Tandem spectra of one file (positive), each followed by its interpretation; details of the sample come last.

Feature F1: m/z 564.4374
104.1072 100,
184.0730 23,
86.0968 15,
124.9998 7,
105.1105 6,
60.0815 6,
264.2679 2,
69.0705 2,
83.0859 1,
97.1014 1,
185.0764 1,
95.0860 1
Small ions: 104.1072 C5H14NO+, 86.0968 C5H12N+, 60.0815 C3H10N+. Formula: undetermined. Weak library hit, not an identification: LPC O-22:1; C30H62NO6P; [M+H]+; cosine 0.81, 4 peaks. tR 1306 s.

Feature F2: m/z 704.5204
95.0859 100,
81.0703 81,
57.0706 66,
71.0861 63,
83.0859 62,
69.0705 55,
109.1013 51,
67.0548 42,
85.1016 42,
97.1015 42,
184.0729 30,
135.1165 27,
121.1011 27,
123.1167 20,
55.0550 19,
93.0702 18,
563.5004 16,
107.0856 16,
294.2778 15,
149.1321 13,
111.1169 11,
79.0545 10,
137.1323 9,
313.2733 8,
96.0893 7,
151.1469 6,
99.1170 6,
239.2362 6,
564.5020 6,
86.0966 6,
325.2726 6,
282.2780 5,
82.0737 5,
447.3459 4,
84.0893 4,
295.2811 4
Small ions: 95.0859 C7H11+, 81.0703 C6H9+, 57.0706 C4H9+. Formula: undetermined. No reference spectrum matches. tR 1306 s.

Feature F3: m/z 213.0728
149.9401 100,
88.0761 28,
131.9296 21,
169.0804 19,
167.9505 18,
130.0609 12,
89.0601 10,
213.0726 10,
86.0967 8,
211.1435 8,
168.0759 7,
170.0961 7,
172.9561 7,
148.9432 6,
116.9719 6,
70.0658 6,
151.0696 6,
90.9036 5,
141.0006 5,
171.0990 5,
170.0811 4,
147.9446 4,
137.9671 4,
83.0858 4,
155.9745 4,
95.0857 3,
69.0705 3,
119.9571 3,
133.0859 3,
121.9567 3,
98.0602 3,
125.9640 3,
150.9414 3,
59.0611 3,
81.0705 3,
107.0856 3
Small ions: 89.0601 C4H9O2+. Formula: undetermined. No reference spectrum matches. tR 1307 s.

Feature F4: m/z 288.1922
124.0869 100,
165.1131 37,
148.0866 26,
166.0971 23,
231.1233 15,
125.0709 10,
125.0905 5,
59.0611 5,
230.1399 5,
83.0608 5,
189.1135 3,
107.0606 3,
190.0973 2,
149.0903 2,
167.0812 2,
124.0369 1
Small ions: 124.0869 C6H10N3+. Formula: undetermined. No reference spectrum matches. tR 1308 s.

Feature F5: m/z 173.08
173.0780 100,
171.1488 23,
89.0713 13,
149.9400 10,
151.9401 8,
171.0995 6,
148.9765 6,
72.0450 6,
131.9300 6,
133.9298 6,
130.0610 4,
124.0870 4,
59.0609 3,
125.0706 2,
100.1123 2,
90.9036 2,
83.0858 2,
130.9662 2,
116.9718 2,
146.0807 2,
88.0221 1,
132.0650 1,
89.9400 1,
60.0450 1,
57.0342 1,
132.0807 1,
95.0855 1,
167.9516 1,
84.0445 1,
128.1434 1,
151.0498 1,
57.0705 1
Small ions: 124.0870 C6H10N3+, 83.0858 C6H11+. Formula: undetermined. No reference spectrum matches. tR 1309 s.

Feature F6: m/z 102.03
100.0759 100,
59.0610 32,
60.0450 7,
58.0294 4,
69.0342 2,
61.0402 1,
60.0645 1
Formula: undetermined. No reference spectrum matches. tR 1310 s.

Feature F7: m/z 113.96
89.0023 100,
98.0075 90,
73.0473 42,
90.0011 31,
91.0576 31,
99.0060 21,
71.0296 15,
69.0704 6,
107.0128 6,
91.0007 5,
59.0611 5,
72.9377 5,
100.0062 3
Formula: undetermined. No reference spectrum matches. tR 1310 s.

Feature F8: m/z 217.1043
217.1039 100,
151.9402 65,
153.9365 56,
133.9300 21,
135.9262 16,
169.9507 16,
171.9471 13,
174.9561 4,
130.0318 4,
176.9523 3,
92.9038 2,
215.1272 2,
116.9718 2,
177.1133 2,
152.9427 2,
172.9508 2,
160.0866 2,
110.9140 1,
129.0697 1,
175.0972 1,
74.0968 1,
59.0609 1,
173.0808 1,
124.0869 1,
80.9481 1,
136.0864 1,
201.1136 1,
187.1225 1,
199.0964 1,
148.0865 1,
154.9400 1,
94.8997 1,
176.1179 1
Reads as inorganic or metal-containing ion. tR 1310 s.

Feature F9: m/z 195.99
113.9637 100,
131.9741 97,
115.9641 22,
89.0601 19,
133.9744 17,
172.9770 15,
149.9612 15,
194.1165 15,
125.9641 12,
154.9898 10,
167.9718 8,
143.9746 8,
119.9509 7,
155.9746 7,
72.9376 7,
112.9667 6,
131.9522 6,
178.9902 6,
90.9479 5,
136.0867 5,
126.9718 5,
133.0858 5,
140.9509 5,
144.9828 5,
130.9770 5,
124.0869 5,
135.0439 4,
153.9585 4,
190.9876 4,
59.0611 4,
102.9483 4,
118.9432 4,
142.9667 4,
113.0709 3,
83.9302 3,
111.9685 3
Reads as inorganic or metal-containing ion. tR 1311 s.

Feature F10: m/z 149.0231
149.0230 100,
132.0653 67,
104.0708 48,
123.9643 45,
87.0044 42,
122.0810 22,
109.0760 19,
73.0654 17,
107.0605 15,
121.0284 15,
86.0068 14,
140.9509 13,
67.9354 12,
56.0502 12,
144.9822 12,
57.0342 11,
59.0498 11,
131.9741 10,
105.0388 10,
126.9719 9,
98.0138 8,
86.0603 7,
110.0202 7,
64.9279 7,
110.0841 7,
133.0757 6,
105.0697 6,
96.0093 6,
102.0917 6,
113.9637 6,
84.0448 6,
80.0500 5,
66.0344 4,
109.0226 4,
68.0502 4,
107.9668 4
Small ions: 86.0603 C4H8NO+, 84.0448 C4H6NO+, 57.0342 C3H5O+. Formula: undetermined. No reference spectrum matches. tR 1312 s.

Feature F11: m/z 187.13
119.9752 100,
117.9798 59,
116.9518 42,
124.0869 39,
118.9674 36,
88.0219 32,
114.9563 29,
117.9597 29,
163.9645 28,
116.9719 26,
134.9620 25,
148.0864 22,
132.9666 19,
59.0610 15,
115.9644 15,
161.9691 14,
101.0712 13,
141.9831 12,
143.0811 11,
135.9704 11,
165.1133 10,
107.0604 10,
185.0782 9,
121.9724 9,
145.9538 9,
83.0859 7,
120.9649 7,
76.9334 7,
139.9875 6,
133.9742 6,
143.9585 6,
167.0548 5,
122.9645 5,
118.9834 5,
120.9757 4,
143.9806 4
Formula: undetermined. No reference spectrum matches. tR 1312 s.

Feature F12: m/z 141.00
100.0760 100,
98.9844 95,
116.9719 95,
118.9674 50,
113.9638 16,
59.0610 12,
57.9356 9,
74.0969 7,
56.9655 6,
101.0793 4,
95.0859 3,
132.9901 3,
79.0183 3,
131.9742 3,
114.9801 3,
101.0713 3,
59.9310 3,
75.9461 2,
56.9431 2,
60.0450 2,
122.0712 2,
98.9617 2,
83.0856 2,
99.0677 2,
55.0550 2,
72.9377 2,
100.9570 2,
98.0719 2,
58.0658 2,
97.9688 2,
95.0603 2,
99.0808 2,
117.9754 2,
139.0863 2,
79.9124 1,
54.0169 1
Formula: undetermined. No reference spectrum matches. tR 1312 s.

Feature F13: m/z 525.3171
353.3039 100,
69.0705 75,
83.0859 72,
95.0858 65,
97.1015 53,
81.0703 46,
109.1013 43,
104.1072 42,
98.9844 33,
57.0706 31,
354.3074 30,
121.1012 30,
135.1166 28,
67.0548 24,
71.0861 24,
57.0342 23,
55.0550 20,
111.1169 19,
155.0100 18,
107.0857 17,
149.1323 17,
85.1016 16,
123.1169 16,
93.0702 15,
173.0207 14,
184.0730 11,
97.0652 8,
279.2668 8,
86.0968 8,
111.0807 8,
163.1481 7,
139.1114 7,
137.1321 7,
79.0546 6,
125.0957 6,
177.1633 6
Small ions: 95.0858 C7H11+, 83.0859 C6H11+, 69.0705 C5H9+. Formula: undetermined. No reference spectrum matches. tR 1318 s.

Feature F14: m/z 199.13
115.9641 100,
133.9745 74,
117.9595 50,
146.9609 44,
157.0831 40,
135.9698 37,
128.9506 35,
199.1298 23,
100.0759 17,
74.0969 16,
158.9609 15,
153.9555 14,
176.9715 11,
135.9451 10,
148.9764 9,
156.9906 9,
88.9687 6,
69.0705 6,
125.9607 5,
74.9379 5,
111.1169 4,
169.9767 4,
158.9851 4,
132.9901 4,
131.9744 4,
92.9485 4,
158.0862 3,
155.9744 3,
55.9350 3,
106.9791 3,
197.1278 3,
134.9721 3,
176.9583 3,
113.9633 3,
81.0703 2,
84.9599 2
Formula: undetermined. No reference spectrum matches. tR 1318 s.

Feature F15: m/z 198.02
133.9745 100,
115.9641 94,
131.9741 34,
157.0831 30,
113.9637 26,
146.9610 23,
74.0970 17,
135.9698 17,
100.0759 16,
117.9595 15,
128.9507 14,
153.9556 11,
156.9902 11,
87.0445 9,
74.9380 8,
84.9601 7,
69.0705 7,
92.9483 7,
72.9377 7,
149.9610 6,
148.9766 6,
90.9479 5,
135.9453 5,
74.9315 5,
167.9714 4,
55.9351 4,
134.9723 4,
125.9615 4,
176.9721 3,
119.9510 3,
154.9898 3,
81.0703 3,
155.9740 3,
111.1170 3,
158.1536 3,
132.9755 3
Reads as inorganic or metal-containing ion. tR 1319 s.

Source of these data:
Organism: Nostoc punctiforme
Instrument: Q Exactive
Preparation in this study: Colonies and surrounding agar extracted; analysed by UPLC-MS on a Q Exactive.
Genotype: wild type
Extract: colony and surrounding agar
Strain: ATCC 29133 (PCC 73102)
Medium: BG110 agar (no nitrogen)
Data set: Nostoc punctiforme ATCC 29133
MassIVE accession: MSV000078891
